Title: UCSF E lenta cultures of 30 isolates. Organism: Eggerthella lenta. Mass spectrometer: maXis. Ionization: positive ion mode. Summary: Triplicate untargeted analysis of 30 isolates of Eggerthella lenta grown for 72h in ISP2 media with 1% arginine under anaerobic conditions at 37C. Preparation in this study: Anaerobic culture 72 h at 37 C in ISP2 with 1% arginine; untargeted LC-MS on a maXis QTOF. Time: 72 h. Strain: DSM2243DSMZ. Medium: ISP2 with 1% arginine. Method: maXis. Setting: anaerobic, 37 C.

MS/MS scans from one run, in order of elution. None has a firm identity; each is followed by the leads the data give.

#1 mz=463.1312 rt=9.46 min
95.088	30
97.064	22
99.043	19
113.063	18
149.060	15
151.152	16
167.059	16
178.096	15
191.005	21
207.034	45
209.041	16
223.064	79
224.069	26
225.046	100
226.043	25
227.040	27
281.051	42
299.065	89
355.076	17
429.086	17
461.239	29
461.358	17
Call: No confident formula. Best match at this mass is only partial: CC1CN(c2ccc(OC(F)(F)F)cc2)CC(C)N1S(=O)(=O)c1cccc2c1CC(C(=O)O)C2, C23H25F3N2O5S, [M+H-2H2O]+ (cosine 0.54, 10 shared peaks).

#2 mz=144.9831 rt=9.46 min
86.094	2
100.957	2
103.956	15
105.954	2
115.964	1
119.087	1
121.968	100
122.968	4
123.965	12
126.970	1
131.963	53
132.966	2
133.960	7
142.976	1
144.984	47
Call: Likely inorganic or metal-containing ion.

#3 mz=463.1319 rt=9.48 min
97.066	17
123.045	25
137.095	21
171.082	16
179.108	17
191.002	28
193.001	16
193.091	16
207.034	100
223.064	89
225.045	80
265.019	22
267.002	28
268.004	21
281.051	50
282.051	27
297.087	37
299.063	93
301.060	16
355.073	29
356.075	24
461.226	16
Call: Fragments with one fitting formula: 123.045 C7H7O2+, 97.066 C6H9O+. No confident formula. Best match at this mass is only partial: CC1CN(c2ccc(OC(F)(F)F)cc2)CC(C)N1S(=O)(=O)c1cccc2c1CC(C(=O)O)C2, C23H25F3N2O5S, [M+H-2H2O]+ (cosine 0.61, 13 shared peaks).

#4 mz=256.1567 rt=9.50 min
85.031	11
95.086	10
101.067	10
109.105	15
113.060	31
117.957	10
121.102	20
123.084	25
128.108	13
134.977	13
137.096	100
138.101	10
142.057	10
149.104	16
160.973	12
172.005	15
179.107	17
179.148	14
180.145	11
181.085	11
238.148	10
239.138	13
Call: Best ion formula, uncertain: C13H22NO4+. A better scan would help confirm this.
Assigned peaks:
  95.086 C7H11+ (C6H11NO4 lost)
  113.060 C6H9O2+ (C7H13NO2 lost)
  121.102 C9H13+ (C4H9NO4 lost)
  128.108 C7H14NO+ (C6H8O3 lost)
  137.096 C9H13O+ (C4H9NO3 lost)
  179.107 C11H15O2+ (C2H7NO2 lost)
  181.085 C10H13O3+ (C3H9NO lost)

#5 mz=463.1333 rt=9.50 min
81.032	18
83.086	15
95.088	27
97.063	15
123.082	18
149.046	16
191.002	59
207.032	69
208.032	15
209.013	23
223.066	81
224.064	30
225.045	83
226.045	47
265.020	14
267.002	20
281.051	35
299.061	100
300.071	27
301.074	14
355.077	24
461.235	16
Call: Fragments with one fitting formula: 83.086 C6H11+. No confident formula. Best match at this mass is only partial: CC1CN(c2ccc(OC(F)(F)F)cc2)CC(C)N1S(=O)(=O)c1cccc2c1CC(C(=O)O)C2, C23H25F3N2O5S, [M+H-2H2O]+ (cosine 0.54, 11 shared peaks).

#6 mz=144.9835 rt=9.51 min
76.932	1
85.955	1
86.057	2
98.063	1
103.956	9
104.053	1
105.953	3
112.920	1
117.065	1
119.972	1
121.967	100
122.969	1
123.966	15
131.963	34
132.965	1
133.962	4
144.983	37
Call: Likely inorganic or metal-containing ion.

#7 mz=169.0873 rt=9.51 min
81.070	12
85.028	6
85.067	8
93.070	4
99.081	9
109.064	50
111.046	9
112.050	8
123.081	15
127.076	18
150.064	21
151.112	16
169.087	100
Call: C9H13O3+; most likely C9H12O3 as [M+H]+. No structure assigned. A better scan would help confirm this.
Chance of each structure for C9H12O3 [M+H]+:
  0.09 3,5-dimethyl-5-(2-oxopropyl)furan-2-one, CC(=O)CC1(C)C=C(C)C(=O)O1
  0.08 3-methyl-2-(3-oxobutyl)-2H-furan-5-one, CC(=O)CCC1OC(=O)C=C1C
  0.04 CC(=O)CC1(C)OC(C)=CC1=O (in silico)
  0.79 something else
Assigned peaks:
  81.070 C6H9+ (C3H4O3 lost)
  85.028 C4H5O2+ (C5H8O lost)
  93.070 C7H9+ (C2H4O3 lost)
  99.081 C6H11O+ (C3H2O2 lost)
  109.064 C7H9O+ (C2H4O2 lost)
  123.081 C8H11O+ (CH2O2 lost)
  127.076 C7H11O2+ (C2H2O lost)
  169.087 C9H13O3+ precursor

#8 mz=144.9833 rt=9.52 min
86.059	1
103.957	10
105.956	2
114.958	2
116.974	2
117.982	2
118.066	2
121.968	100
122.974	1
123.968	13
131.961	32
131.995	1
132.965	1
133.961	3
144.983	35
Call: Likely inorganic or metal-containing ion.
